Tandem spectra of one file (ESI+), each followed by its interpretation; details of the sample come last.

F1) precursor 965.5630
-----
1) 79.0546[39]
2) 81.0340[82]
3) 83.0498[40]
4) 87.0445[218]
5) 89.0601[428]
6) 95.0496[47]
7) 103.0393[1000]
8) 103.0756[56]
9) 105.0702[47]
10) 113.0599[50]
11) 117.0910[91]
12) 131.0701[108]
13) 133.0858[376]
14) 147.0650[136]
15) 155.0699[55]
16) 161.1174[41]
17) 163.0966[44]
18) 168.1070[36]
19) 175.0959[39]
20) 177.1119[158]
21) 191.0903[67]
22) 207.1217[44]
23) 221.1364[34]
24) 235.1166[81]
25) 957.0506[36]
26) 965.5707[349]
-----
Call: Low-mass fragments fit 103.0393 C4H7O3+, 89.0601 C4H9O2+, 87.0445 C4H7O2+. Elutes at 4.4 min.

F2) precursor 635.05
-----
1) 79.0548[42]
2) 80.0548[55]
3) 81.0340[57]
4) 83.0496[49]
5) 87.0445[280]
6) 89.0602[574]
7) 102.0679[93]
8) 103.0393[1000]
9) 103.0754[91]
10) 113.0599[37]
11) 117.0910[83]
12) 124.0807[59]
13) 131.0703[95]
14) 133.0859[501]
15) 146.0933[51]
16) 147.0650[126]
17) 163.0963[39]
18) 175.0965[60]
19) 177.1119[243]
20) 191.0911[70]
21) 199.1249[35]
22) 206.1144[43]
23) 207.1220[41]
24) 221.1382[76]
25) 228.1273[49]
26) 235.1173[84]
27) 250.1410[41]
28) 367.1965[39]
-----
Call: Low-mass fragments fit 103.0393 C4H7O3+, 89.0602 C4H9O2+, 87.0445 C4H7O2+. Elutes at 4.4 min.

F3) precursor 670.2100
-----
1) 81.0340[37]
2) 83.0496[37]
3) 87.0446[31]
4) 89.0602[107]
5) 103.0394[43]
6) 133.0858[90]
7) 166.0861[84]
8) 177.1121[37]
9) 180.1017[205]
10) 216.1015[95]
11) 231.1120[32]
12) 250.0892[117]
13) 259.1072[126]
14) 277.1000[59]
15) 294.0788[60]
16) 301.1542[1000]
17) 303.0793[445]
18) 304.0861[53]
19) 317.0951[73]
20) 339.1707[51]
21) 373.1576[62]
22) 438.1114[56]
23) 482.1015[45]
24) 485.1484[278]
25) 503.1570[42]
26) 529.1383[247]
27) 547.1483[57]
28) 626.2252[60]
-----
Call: Low-mass fragments fit 89.0602 C4H9O2+. Elutes at 4.4 min.

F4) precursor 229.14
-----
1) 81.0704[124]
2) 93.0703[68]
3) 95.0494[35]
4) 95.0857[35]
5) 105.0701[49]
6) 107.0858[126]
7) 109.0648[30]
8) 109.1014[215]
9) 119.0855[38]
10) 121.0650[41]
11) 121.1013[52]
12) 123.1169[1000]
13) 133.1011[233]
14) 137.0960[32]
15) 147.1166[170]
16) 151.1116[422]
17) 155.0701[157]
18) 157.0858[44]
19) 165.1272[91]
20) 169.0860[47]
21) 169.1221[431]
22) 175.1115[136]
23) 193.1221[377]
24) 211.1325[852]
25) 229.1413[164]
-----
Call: Unassigned. Elutes at 4.4 min.

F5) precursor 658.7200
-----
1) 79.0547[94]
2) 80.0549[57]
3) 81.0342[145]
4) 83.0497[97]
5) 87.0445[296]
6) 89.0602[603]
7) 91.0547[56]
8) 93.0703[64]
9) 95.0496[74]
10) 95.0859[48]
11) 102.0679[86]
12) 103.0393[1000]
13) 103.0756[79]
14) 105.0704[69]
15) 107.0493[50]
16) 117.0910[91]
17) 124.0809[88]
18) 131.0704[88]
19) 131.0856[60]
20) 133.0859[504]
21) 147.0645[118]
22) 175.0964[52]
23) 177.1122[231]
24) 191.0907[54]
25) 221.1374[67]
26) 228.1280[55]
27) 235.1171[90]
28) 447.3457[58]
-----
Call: Low-mass fragments fit 131.0856 C10H11+, 105.0704 C8H9+, 103.0393 C4H7O3+, 93.0703 C7H9+, 91.0547 C7H7+, 89.0602 C4H9O2+, 87.0445 C4H7O2+, 83.0497 C5H7O+, 81.0342 C5H5O+, 79.0547 C6H7+. Elutes at 4.4 min.

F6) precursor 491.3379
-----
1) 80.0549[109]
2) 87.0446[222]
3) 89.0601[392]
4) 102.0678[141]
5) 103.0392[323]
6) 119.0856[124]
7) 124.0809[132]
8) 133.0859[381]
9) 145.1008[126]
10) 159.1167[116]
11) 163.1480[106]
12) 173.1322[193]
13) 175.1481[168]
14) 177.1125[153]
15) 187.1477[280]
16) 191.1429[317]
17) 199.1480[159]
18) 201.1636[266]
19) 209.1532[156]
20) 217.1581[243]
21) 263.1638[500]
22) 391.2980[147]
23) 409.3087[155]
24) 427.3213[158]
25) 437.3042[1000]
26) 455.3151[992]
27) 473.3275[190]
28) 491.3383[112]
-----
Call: Low-mass fragments fit 173.1322 C13H17+, 163.1480 C12H19+, 159.1167 C12H15+, 145.1008 C11H13+, 119.0856 C9H11+, 103.0392 C4H7O3+, 89.0601 C4H9O2+, 87.0446 C4H7O2+. Elutes at 4.5 min.

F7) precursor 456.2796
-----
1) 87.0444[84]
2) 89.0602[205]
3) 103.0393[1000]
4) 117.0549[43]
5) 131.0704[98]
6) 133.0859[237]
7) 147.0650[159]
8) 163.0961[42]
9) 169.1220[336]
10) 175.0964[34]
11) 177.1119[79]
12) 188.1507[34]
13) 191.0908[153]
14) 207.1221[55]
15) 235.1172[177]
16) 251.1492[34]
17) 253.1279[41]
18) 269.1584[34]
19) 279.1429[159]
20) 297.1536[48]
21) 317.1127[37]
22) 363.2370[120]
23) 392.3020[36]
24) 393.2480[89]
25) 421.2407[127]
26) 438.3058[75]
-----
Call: Low-mass fragments fit 103.0393 C4H7O3+, 89.0602 C4H9O2+, 87.0444 C4H7O2+. Elutes at 4.5 min.

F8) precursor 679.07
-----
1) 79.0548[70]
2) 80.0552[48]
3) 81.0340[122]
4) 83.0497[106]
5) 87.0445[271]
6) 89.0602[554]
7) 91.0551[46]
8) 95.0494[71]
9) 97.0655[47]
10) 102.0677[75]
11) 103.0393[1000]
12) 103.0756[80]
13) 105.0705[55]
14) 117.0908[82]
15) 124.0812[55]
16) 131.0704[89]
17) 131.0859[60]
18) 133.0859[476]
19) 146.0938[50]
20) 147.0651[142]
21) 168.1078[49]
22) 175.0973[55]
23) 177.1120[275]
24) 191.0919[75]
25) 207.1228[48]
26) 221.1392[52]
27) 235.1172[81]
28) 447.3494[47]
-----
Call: Low-mass fragments fit 131.0859 C10H11+, 105.0705 C8H9+, 103.0393 C4H7O3+, 89.0602 C4H9O2+, 87.0445 C4H7O2+, 83.0497 C5H7O+, 79.0548 C6H7+. Elutes at 4.5 min.

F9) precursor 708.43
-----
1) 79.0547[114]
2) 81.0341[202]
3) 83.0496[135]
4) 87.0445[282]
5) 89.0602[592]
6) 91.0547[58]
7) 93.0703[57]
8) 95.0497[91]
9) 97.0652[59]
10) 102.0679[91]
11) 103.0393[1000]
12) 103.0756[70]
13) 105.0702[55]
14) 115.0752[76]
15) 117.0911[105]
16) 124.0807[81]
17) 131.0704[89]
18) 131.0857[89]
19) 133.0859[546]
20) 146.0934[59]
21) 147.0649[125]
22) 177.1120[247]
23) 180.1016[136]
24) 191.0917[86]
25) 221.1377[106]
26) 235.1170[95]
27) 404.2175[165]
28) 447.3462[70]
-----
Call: Low-mass fragments fit 131.0857 C10H11+, 105.0702 C8H9+, 103.0393 C4H7O3+, 93.0703 C7H9+, 91.0547 C7H7+, 89.0602 C4H9O2+, 87.0445 C4H7O2+, 81.0341 C5H5O+, 79.0547 C6H7+. Elutes at 4.5 min.

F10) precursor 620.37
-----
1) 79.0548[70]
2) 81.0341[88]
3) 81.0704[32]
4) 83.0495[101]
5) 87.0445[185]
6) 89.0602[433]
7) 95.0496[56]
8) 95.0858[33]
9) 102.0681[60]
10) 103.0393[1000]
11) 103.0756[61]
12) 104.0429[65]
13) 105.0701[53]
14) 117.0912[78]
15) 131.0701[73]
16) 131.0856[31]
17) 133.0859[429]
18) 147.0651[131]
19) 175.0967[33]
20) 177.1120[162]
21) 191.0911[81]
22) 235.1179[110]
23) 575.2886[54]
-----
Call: Low-mass fragments fit 105.0701 C8H9+, 103.0393 C4H7O3+, 89.0602 C4H9O2+, 87.0445 C4H7O2+, 81.0341 C5H5O+, 79.0548 C6H7+. Elutes at 4.5 min.

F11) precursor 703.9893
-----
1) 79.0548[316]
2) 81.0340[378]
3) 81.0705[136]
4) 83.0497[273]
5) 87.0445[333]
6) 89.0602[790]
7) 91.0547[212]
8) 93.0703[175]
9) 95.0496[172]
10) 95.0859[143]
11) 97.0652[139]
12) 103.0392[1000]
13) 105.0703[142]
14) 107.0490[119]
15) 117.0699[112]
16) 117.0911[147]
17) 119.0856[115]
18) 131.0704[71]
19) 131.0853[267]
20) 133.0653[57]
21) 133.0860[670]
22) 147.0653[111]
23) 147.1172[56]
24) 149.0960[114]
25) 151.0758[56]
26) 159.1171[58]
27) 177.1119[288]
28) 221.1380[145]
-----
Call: Low-mass fragments fit 159.1171 C12H15+, 147.1172 C11H15+, 131.0853 C10H11+, 119.0856 C9H11+, 117.0699 C9H9+, 105.0703 C8H9+, 103.0392 C4H7O3+, 95.0859 C7H11+, 93.0703 C7H9+, 91.0547 C7H7+, 89.0602 C4H9O2+, 87.0445 C4H7O2+, 81.0705 C6H9+, 79.0548 C6H7+. Elutes at 4.5 min.

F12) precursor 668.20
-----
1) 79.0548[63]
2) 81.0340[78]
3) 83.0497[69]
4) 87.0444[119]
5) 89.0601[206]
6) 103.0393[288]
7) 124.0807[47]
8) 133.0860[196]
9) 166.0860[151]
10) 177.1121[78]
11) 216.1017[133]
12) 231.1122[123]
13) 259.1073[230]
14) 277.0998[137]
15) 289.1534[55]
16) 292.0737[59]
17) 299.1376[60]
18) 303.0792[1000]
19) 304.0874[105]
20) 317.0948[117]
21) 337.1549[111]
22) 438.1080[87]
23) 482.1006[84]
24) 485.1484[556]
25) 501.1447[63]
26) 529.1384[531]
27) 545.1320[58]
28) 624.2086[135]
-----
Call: Low-mass fragments fit 103.0393 C4H7O3+, 89.0601 C4H9O2+, 87.0444 C4H7O2+, 79.0548 C6H7+. Elutes at 4.5 min.

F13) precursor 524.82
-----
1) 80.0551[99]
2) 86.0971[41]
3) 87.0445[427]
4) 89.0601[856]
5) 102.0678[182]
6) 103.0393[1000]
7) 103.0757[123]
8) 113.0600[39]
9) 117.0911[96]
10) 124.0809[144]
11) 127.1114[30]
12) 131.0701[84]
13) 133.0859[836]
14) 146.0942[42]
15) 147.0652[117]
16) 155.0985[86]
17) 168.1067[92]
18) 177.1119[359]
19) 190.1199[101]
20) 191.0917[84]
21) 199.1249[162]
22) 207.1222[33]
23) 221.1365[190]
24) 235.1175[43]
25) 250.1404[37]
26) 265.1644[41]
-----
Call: Low-mass fragments fit 103.0393 C4H7O3+, 89.0601 C4H9O2+, 87.0445 C4H7O2+. Elutes at 4.5 min.

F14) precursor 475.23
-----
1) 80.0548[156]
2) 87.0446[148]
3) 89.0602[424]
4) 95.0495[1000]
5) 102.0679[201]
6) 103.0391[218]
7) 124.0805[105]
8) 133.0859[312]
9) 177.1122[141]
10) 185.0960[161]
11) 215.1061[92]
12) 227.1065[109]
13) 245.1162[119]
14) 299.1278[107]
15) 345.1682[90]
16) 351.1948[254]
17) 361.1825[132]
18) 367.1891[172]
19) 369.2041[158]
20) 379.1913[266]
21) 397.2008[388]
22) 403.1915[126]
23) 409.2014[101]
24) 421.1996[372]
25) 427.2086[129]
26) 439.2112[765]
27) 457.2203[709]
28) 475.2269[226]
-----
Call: Low-mass fragments fit 103.0391 C4H7O3+, 89.0602 C4H9O2+, 87.0446 C4H7O2+. Elutes at 4.5 min.

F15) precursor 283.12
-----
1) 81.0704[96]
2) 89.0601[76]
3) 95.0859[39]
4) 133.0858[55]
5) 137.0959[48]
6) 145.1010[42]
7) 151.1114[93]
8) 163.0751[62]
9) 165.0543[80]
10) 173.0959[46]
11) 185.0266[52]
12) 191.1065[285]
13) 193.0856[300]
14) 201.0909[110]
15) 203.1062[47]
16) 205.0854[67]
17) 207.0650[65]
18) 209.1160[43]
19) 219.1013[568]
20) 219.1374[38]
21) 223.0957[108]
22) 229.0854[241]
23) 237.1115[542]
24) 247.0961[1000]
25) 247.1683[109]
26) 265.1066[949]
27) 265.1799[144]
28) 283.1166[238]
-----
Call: Likely calcium adduct ion: CaC13H23O4+. Estimated probability 0.63. Elutes at 4.5 min.

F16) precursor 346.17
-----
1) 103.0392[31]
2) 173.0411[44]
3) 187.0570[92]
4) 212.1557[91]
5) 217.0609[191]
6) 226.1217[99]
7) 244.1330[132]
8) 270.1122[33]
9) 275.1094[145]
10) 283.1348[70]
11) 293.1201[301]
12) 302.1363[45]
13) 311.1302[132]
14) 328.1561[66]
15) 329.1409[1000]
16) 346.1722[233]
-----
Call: Unassigned. Elutes at 4.5 min.

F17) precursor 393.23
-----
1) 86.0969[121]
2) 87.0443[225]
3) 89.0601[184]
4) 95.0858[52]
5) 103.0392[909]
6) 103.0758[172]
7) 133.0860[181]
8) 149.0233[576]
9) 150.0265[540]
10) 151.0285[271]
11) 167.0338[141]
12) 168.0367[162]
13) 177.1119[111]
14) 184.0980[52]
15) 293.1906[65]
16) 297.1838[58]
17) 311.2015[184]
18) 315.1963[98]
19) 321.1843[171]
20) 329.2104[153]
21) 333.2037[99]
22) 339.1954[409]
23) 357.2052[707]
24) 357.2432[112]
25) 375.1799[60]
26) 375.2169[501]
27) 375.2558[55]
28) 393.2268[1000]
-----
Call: Low-mass fragments fit 103.0392 C4H7O3+, 95.0858 C7H11+, 89.0601 C4H9O2+, 87.0443 C4H7O2+, 86.0969 C5H12N+. Elutes at 4.5 min.

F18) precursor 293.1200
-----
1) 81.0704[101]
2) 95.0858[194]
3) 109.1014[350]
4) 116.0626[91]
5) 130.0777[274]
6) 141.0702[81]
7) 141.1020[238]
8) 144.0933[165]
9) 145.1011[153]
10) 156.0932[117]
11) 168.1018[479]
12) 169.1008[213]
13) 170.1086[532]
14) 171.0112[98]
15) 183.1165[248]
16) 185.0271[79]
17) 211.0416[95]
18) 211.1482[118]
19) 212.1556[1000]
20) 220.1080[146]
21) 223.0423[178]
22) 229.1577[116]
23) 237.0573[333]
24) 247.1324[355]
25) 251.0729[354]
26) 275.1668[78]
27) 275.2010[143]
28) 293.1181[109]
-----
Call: Low-mass fragments fit 169.1008 C13H13+, 145.1011 C11H13+, 141.0702 C11H9+, 109.1014 C8H13+, 95.0858 C7H11+, 81.0704 C6H9+. Elutes at 4.5 min.

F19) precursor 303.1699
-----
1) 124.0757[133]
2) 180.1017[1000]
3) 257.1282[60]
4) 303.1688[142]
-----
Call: Not annotated. Elutes at 4.6 min.

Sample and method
Species: Homo sapiens
MS platform: Q Exactive
Sample: method: Q Exactive; material: feces
Study: AMG SeedGrant
Accession: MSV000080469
